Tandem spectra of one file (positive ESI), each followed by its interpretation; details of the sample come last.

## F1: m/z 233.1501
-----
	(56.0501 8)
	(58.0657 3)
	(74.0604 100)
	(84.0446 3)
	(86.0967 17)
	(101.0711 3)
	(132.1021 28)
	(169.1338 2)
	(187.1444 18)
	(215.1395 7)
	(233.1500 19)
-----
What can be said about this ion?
C10H21N2O4+; most likely C10H20N2O4 as [M+H]+. No structure assigned. Likely class: Carboxylic acids and derivatives. Elutes at 1.0 min.
Assigned peaks: 56.0501: C3H6N+; 74.0604: C3H8NO+; 86.0967: C5H12N+; 132.1021: C6H14NO2+; 187.1444: C9H19N2O2+; 215.1395: C10H19N2O3+; 233.1500: precursor
Candidates for C10H20N2O4 [M+H]+, with the chance of each: 30% Threonylleucine, CC(C)CC(NC(=O)C(N)C(C)O)C(=O)O; 10% Thr-Ile, CCC(C)C(NC(=O)C(N)C(C)O)C(=O)O; 60% something else

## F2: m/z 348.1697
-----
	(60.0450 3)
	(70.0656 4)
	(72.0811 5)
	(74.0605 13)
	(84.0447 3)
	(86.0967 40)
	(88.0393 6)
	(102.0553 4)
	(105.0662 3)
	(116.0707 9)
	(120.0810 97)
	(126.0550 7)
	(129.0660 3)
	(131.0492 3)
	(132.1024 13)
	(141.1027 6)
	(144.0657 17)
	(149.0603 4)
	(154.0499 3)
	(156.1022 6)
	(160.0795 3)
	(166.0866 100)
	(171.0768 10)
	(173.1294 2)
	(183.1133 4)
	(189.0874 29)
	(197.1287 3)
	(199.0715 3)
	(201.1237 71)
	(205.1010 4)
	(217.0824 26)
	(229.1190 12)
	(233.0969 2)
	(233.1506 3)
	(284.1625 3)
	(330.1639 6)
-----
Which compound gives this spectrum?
Small ions: 171.0768 C7H11N2O3+, 166.0866 C9H12NO2+, 156.1022 C8H14NO2+, 144.0657 C6H10NO3+, 141.1027 C7H13N2O+, 132.1024 C6H14NO2+, 126.0550 C6H8NO2+, 120.0810 C8H10N+, 116.0707 C5H10NO2+, 88.0393 C3H6NO2+, 86.0967 C5H12N+, 74.0605 C3H8NO+, 72.0811 C4H10N+. Elutes at 1.1 min.

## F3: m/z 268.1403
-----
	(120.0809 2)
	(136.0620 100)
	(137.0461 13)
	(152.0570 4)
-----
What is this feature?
C11H18N5O3+; most likely C11H17N5O3 as [M+H]+. No structure assigned. This scan alone may not settle the call. Elutes at 0.9 min.
Assigned peaks: 136.0620: C5H6N5+; 137.0461: C5H5N4O+; 152.0570: C5H6N5O+

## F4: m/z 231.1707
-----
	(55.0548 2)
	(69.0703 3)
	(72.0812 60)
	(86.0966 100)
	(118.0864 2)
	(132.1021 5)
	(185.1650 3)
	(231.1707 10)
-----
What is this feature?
[M+H]+ of C11H22N2O3; a weak lead is ValylIsoleucine, CCC(C)C(NC(=O)C(N)C(C)C)C(=O)O or something close to it. Elutes at 1.1 min.
Assigned peaks: 72.0812: C4H10N+; 86.0966: C5H12N+; 132.1021: C6H14NO2+; 231.1707: precursor

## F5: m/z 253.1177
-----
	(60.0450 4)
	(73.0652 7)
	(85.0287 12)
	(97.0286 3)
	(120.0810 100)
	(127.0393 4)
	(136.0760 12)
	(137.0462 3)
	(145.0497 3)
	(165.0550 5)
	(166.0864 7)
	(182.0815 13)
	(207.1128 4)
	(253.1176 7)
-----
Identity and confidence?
Tentative composition C12H17N2O4+. This scan alone may not settle the call. Elutes at 0.9 min.
Assigned peaks: 60.0450: C2H6NO+; 73.0652: C4H9O+; 85.0287: C4H5O2+; 120.0810: C8H10N+; 127.0393: C6H7O3+; 136.0760: C8H10NO+; 165.0550: C9H9O3+; 166.0864: C9H12NO2+; 182.0815: C9H12NO3+; 253.1176: precursor
Candidates for C12H16N2O4 [M+H]+, with the chance of each: 38% H-Phe-Ser-OH, NC(Cc1ccccc1)C(=O)NC(CO)C(=O)O; 62% something else

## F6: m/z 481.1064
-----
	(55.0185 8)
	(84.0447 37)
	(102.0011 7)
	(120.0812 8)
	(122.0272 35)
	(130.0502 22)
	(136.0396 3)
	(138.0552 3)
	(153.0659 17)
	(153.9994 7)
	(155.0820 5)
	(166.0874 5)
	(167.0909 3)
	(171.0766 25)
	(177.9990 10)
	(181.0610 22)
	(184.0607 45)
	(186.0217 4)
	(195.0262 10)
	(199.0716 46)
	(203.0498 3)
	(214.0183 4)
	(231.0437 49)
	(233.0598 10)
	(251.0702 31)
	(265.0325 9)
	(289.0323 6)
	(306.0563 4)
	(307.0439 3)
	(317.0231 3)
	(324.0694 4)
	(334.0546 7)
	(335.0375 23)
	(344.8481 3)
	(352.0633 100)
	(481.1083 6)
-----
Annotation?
Tentative composition C16H25N4O9S2+. This scan alone may not settle the call. Elutes at 1.1 min.
Assigned peaks: 55.0185: C3H3O+; 84.0447: C4H6NO+; 102.0011: C3H4NOS+; 120.0812: C8H10N+; 122.0272: C3H8NO2S+; 130.0502: C5H8NO3+; 153.0659: C7H9N2O2+; 155.0820: C7H11N2O2+; 166.0874: C9H12NO2+; 171.0766: C7H11N2O3+; 181.0610: C8H9N2O3+; 184.0607: C8H10NO4+; 199.0716: C8H11N2O4+; 265.0325: C8H13N2O4S2+; 289.0323: C10H13N2O4S2+; 324.0694: C10H18N3O5S2+; 335.0375: C11H15N2O6S2+; 352.0633: C11H18N3O6S2+; 481.1083: precursor

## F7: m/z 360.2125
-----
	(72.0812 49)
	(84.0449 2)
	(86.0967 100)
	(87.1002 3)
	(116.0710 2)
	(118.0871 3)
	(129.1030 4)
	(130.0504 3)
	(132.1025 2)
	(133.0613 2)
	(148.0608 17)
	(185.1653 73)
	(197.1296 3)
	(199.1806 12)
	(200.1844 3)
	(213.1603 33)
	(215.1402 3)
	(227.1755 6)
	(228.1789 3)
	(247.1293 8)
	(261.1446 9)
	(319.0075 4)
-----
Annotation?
[M+H]+ of C16H29N3O6; a weak lead is Ile-Val-Glu, CCC(C)C(N)C(=O)NC(C(=O)NC(CCC(=O)O)C(=O)O)C(C)C or something close to it. Elutes at 1.2 min.
Assigned peaks: 72.0812: C4H10N+; 86.0967: C5H12N+; 148.0608: C5H10NO4+; 185.1653: C10H21N2O+; 199.1806: C11H23N2O+; 213.1603: C11H21N2O2+; 227.1755: C12H23N2O2+; 247.1293: C10H19N2O5+; 261.1446: C11H21N2O5+
Candidates for C16H29N3O6 [M+H]+, with the chance of each: 18% Leu-Val-Glu, CC(C)CC(N)C(=O)NC(C(=O)NC(CCC(=O)O)C(=O)O)C(C)C; 9% Ile-Val-Glu, CCC(C)C(N)C(=O)NC(C(=O)NC(CCC(=O)O)C(=O)O)C(C)C; 4% Val-Leu-Glu, CC(C)CC(NC(=O)C(N)C(C)C)C(=O)NC(CCC(=O)O)C(=O)O; 69% something else

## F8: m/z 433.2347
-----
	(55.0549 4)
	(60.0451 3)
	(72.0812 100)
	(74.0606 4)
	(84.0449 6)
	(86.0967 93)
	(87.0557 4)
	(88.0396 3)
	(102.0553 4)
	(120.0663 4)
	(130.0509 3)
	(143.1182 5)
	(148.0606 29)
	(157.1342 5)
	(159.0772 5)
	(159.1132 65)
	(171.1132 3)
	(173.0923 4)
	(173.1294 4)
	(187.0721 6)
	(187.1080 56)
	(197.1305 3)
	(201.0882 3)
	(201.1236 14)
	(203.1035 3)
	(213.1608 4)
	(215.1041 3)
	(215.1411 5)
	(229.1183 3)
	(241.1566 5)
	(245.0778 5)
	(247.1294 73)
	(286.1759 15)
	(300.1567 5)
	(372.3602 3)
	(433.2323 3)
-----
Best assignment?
Small ions: 159.1132 C7H15N2O2+, 159.0772 C6H11N2O3+, 148.0606 C5H10NO4+, 143.1182 C7H15N2O+, 86.0967 C5H12N+, 84.0449 C4H6NO+, 72.0812 C4H10N+. Tentative formulas, best first: C23H33N2O6+ (score 0.25, explains 88%). Elutes at 1.2 min.

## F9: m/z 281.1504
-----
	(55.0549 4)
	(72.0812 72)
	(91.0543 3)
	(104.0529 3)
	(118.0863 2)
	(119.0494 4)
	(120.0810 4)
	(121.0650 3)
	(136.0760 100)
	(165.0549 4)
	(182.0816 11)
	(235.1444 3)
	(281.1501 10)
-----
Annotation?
[M+H]+ of C14H20N2O4; a weak lead is Val-Tyr, CC(C)C(N)C(=O)NC(Cc1ccc(O)cc1)C(=O)O or something close to it. Likely class: Carboxylic acids and derivatives. Elutes at 1.1 min.
Assigned peaks: 72.0812: C4H10N+; 120.0810: C8H10N+; 136.0760: C8H10NO+; 165.0549: C9H9O3+; 182.0816: C9H12NO3+; 281.1501: precursor
Candidates for C14H20N2O4 [M+H]+, with the chance of each: 22% Val-Tyr, CC(C)C(N)C(=O)NC(Cc1ccc(O)cc1)C(=O)O; 5% Tyrosyl-Valine, CC(C)C(NC(=O)C(N)Cc1ccc(O)cc1)C(=O)O; 73% something else

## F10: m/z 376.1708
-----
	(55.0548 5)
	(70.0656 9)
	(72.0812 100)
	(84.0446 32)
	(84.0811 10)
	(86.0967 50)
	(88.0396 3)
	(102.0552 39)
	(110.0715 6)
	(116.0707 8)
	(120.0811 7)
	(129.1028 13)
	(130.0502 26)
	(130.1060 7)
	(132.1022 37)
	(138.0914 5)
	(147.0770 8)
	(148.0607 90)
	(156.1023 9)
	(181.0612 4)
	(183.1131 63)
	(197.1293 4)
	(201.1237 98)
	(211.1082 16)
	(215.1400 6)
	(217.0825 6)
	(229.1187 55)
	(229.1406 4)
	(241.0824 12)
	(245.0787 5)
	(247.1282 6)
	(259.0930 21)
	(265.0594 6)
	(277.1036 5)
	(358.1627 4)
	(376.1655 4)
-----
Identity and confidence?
[M+H]+ of C15H25N3O8; a weak lead is Glu-Val-Glu, CC(C)C(NC(=O)C(N)CCC(=O)O)C(=O)NC(CCC(=O)O)C(=O)O or something close to it. Likely class: Polypeptides. Elutes at 0.9 min.
Assigned peaks: 55.0548: C4H7+; 70.0656: C4H8N+; 72.0812: C4H10N+; 84.0446: C4H6NO+; 84.0811: C5H10N+; 86.0967: C5H12N+; 102.0552: C4H8NO2+; 110.0715: C5H8N3+; 116.0707: C5H10NO2+; 120.0811: C8H10N+; 129.1028: C6H13N2O+; 130.0502: C5H8NO3+; 132.1022: C6H14NO2+; 138.0914: C8H12NO+; 147.0770: C5H11N2O3+; 148.0607: C5H10NO4+; 156.1023: C8H14NO2+; 181.0612: C8H9N2O3+; 183.1131: C9H15N2O2+; 201.1237: C9H17N2O3+; 211.1082: C10H15N2O3+; 215.1400: C10H19N2O3+; 217.0825: C8H13N2O5+; 229.1187: C10H17N2O4+; 241.0824: C10H13N2O5+; 259.0930: C10H15N2O6+; 277.1036: C10H17N2O7+; 358.1627: C15H24N3O7+
Candidates for C15H25N3O8 [M+H]+, with the chance of each: 62% Glu-Val-Glu, CC(C)C(NC(=O)C(N)CCC(=O)O)C(=O)NC(CCC(=O)O)C(=O)O; 38% something else

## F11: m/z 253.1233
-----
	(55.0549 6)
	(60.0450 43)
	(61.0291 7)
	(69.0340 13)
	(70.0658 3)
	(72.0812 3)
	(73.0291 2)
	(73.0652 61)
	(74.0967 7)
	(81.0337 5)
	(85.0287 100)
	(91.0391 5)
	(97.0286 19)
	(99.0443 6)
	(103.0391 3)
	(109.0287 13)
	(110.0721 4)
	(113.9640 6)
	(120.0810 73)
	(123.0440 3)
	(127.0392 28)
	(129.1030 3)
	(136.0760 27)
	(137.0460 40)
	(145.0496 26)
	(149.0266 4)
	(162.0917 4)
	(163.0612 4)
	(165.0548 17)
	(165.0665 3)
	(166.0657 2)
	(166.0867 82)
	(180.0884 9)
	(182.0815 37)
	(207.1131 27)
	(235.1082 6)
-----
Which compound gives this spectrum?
Small ions: 120.0810 C8H10N+, 109.0287 C6H5O2+, 97.0286 C5H5O2+, 91.0391 C3H7O3+, 81.0337 C5H5O+, 74.0967 C4H12N+, 73.0652 C4H9O+, 69.0340 C4H5O+, 61.0291 C2H5O2+, 60.0450 C2H6NO+, 55.0549 C4H7+. Elutes at 1.0 min.

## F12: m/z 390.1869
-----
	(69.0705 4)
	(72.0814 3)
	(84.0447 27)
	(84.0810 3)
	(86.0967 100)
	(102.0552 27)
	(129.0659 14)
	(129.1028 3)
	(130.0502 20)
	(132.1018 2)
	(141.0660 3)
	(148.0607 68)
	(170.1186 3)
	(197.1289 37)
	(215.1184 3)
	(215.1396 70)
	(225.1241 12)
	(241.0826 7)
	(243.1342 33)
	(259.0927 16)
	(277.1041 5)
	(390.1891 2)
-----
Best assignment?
[M+H]+ of C16H27N3O8; a weak lead is Glu-Leu-Glu, CC(C)CC(NC(=O)C(N)CCC(=O)O)C(=O)NC(CCC(=O)O)C(=O)O or something close to it. Elutes at 1.0 min.
Assigned peaks: 84.0447: C4H6NO+; 86.0967: C5H12N+; 102.0552: C4H8NO2+; 129.0659: C5H9N2O2+; 130.0502: C5H8NO3+; 148.0607: C5H10NO4+; 197.1289: C10H17N2O2+; 215.1396: C10H19N2O3+; 225.1241: C11H17N2O3+; 241.0826: C10H13N2O5+; 243.1342: C11H19N2O4+; 259.0927: C10H15N2O6+; 277.1041: C10H17N2O7+; 390.1891: precursor
Candidates for C16H27N3O8 [M+H]+, with the chance of each: 62% Glu-Leu-Glu, CC(C)CC(NC(=O)C(N)CCC(=O)O)C(=O)NC(CCC(=O)O)C(=O)O; 4% Glu-Ile-Glu, CCC(C)C(NC(=O)C(N)CCC(=O)O)C(=O)NC(CCC(=O)O)C(=O)O; 34% something else

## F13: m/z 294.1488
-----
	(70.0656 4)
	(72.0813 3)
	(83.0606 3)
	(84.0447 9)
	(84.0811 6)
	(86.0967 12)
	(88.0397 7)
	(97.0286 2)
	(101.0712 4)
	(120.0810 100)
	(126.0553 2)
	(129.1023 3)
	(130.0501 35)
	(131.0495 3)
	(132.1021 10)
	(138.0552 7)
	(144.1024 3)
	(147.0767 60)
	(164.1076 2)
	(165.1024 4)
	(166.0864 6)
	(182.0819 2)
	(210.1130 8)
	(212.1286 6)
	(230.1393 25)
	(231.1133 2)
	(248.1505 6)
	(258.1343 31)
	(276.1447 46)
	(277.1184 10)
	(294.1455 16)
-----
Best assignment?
Small ions: 147.0767 C5H11N2O3+, 138.0552 C7H8NO2+, 132.1021 C6H14NO2+, 130.0501 C5H8NO3+, 120.0810 C8H10N+, 88.0397 C3H6NO2+, 86.0967 C5H12N+, 84.0811 C5H10N+, 84.0447 C4H6NO+. Elutes at 1.0 min.

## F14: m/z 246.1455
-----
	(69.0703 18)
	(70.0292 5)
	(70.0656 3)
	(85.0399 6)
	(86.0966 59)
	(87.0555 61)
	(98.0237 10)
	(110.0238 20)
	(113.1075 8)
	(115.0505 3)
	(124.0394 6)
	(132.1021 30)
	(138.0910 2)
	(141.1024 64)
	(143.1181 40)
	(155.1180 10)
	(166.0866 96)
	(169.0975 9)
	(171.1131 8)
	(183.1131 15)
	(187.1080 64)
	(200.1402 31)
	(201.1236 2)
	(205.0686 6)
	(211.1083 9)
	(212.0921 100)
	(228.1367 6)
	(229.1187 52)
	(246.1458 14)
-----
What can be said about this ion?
C10H20N3O4+; most likely C10H19N3O4 as [M+H]+. No structure assigned. Likely class: Carboxylic acids and derivatives. Elutes at 1.0 min.
Assigned peaks: 69.0703: C5H9+; 70.0292: C3H4NO+; 85.0399: C3H5N2O+; 86.0966: C5H12N+; 87.0555: C3H7N2O+; 98.0237: C4H4NO2+; 110.0238: C5H4NO2+; 113.1075: C6H13N2+; 124.0394: C6H6NO2+; 132.1021: C6H14NO2+; 141.1024: C7H13N2O+; 143.1181: C7H15N2O+; 155.1180: C8H15N2O+; 166.0866: C9H12NO2+; 169.0975: C8H13N2O2+; 171.1131: C8H15N2O2+; 183.1131: C9H15N2O2+; 187.1080: C8H15N2O3+; 200.1402: C9H18N3O2+; 211.1083: C10H15N2O3+; 229.1187: C10H17N2O4+; 246.1458: precursor
Candidates for C10H19N3O4 [M+H]+, with the chance of each: 18% Asparaginyl-Isoleucine, CCC(C)C(NC(=O)C(N)CC(N)=O)C(=O)O; 4% Asn-Leu, CC(C)CC(NC(=O)C(N)CC(N)=O)C(=O)O; 78% something else

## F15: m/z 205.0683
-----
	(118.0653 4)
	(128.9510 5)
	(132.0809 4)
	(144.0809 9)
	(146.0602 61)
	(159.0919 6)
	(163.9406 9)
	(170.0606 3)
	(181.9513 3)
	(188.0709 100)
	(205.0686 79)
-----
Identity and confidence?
Tentative composition C6H14NaO6+. Much of the strong signal is not assigned to this ion. Elutes at 1.1 min.

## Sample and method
Instrument: Q Exactive
Material: Lettuce
Method: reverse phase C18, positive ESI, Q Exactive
Extract: methanol-water 1:1
Title: Burger ingredients common human diet
Keywords: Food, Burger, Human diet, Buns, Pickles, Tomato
